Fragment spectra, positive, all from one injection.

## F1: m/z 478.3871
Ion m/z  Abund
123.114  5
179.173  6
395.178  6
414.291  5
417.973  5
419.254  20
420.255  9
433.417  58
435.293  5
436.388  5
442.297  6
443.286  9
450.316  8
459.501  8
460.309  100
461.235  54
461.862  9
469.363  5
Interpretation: Ion formula probably C29H52NO4+. Much of the strong signal is not assigned to this ion. tR 4626 s.

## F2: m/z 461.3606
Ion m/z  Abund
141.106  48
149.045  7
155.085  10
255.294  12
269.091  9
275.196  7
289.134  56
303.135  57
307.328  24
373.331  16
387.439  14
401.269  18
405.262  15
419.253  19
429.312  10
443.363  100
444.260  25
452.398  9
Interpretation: The ion is C29H49O4+. This scan alone may not settle the call. Much of the strong signal is not assigned to this ion. tR 4638 s.

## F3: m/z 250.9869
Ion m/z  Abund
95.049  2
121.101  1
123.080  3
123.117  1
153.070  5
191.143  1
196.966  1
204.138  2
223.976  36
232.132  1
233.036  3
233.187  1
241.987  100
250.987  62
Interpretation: Reads as inorganic or metal-containing ion. tR 4640 s.

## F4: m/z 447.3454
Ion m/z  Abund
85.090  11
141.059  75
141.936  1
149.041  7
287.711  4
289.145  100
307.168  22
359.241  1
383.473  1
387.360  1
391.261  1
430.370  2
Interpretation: Ion formula probably C28H47O4+. This scan alone may not settle the call. Much of the strong signal is not assigned to this ion. tR 4645 s.

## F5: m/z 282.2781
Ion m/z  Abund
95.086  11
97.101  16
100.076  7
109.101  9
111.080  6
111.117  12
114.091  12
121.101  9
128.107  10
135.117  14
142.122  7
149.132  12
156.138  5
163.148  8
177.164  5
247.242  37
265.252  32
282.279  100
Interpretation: Precursor loses NH3 to 265.252, H2O + NH3 to 247.242. Assigned ions: 265.252 C18H33O+, 247.242 C18H31+, 97.101 C7H13+. Tentatively the lipid FA 18:1 amide (C18H35NO, [M+H]+). tR 4645 s.

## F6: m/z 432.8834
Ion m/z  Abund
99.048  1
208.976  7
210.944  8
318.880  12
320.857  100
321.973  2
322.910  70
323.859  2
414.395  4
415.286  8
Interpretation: Reads as inorganic or metal-containing ion. This scan alone may not settle the call. tR 4656 s.

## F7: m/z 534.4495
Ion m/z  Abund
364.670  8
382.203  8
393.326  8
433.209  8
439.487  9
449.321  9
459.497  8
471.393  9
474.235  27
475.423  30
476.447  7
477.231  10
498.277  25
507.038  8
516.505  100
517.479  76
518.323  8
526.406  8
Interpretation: Ion formula probably C33H60NO4+. This scan alone may not settle the call. Much of the strong signal is not assigned to this ion. tR 4659 s.

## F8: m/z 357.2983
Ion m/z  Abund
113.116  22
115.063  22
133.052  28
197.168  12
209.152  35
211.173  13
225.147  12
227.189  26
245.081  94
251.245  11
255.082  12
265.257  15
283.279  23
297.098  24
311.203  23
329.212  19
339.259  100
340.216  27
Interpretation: Ion formula probably C21H41O4+. This scan alone may not settle the call. Much of the strong signal is not assigned to this ion. tR 4662 s.

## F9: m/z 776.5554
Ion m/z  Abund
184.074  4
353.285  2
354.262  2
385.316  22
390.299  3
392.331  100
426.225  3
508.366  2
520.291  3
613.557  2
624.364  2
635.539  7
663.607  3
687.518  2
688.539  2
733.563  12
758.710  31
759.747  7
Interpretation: Tentatively the lipid PE 40:5 (C45H80NO8P, [M+H-H2O]+). This scan alone may not settle the call. tR 4665 s.

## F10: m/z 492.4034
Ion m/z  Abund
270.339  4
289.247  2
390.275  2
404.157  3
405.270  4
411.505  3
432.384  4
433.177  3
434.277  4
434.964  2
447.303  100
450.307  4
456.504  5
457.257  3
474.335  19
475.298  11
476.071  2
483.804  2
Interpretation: Ion formula probably C30H54NO4+. This scan alone may not settle the call. Much of the strong signal is not assigned to this ion. tR 4668 s.

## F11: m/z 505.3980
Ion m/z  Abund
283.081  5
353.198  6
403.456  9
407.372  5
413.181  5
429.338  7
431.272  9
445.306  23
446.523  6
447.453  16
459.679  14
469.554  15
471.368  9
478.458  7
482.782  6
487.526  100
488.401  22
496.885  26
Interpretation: Ion formula probably C30H53N2O4+. This scan alone may not settle the call. Much of the strong signal is not assigned to this ion. tR 4670 s.

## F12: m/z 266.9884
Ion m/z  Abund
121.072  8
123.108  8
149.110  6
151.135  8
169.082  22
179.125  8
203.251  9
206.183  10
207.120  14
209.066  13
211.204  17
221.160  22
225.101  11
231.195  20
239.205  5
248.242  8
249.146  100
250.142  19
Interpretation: Reads as inorganic or metal-containing ion. This scan alone may not settle the call. tR 4671 s.

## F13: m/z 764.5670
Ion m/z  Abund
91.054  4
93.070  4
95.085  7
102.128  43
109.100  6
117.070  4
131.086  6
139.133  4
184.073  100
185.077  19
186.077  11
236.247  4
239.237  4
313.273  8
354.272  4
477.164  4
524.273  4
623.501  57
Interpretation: By mass alone: 131.086 C10H11+, 102.128 C6H16N+, 95.085 C7H11+. tR 4671 s.

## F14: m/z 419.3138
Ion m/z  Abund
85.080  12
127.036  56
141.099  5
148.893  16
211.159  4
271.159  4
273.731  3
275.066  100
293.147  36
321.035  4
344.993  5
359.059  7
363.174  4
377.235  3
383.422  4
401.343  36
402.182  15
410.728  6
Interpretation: The ion is C26H43O4+. This scan alone may not settle the call. Much of the strong signal is not assigned to this ion. tR 4674 s.

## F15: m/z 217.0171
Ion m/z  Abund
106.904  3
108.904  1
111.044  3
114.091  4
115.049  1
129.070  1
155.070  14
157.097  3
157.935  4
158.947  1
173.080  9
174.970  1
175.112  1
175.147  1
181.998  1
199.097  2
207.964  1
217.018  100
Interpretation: Unknown. tR 4674 s.

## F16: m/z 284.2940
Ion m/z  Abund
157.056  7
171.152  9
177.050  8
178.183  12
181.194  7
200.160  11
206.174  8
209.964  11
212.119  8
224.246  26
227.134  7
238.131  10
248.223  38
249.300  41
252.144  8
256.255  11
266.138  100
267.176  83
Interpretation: Ion formula probably C18H38NO+. tR 4677 s.

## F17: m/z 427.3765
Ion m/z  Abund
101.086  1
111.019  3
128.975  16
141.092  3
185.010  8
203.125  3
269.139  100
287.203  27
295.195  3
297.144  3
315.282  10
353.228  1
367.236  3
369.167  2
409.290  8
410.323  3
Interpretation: The ion is C26H51O4+. This scan alone may not settle the call. Much of the strong signal is not assigned to this ion. tR 4682 s.

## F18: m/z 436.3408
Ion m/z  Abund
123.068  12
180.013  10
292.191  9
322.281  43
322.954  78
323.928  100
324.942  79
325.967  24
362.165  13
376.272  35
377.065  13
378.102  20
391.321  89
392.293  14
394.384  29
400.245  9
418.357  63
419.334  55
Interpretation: Precursor loses CH3NO to 391.321. Fragment formulas: 391.321 C25H43O3+, 292.191 C17H26NO3+. Ion formula probably C26H46NO4+. Much of the strong signal is not assigned to this ion. tR 4684 s.

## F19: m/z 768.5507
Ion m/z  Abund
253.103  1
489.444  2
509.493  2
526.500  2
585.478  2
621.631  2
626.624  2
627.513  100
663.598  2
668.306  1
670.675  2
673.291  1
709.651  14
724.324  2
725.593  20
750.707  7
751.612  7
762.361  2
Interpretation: Ion formula probably C43H79NO8P+. tR 4687 s.

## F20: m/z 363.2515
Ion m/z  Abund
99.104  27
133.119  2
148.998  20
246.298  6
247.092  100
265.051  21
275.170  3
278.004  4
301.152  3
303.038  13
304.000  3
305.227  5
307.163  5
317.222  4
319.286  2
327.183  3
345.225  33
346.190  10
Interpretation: The ion is C22H35O4+. This scan alone may not settle the call. Much of the strong signal is not assigned to this ion. tR 4689 s.

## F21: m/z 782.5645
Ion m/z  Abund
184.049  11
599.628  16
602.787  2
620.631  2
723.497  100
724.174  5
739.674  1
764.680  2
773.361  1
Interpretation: Ion formula probably C42H82NNaO8P+. This scan alone may not settle the call. tR 4693 s.

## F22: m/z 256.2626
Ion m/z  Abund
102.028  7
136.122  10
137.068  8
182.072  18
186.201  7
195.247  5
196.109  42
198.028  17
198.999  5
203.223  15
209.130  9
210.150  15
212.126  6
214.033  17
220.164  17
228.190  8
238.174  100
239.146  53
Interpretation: Ion formula probably C16H34NO+. Much of the strong signal is not assigned to this ion. tR 4698 s.

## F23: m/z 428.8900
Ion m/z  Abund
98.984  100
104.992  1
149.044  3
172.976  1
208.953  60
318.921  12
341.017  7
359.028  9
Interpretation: Likely Tris(1,3-dichloro-2-propyl) phosphate, O=P(OC(CCl)CCl)(OC(CCl)CCl)OC(CCl)CCl or a close isomer (C9H15Cl6O4P, [M+H]+). Class: Organic phosphoric acids and derivatives. tR 4700 s.
Chance of each structure for C9H15Cl6O4P [M+H]+: Tris(1,3-dichloro-2-propyl) phosphate, O=P(OC(CCl)CCl)(OC(CCl)CCl)OC(CCl)CCl: 0.49; not listed: 0.51

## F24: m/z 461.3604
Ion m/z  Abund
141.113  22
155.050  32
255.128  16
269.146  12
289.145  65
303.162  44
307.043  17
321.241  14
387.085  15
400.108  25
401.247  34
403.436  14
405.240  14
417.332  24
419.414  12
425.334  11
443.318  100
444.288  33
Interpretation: Ion formula probably C29H49O4+. This scan alone may not settle the call. Much of the strong signal is not assigned to this ion. tR 4707 s.

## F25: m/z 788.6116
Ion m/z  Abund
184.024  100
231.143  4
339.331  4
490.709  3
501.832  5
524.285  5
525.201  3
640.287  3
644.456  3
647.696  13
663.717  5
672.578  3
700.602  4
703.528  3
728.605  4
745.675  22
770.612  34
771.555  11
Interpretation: Ion formula probably C44H87NO8P+. tR 4709 s.

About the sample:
Organism: Mus musculus
MS platform: LTQ Orbitrap Velos
Preparation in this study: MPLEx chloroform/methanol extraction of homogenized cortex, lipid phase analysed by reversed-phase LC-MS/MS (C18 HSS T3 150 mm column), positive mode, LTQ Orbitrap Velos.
Run details: extract: MPLEx chloroform/methanol, lipid phase; material: brain cortex; treatment: wild-type West Nile virus; time: 4 days; strain: C57BL/6J; method: LC-MS/MS lipidomics, positive mode, C18 150 mm
Title: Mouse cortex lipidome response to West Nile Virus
Keywords: omics, lipidomics, WNV
MassIVE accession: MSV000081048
